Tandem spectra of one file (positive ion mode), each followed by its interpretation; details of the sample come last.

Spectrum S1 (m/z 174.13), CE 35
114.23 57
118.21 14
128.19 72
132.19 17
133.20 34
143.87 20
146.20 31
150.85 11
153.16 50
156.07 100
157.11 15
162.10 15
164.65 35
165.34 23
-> Ion formula probably C9H20NS+. The call may need more than this one scan. Elutes at 746 s.

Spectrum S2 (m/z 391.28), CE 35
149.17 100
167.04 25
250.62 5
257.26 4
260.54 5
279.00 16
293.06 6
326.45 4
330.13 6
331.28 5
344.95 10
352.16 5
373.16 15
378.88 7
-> Ion formula probably C24H39O4+. The call may need more than this one scan. Elutes at 758 s.

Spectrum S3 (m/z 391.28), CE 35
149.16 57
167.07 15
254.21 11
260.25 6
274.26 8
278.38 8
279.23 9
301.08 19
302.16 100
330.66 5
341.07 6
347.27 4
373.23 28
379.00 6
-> Ion formula probably C24H39O4+. The call may need more than this one scan. Elutes at 772 s.

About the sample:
Source given for the study: Spinacia oleracea
Acquired on: LTQ-FT (Thermo Fisher Scientific)
Sample metadata: cultivar: Kurohaminstarland; tissue: leaf; organism: Spinacia oleracea
Project: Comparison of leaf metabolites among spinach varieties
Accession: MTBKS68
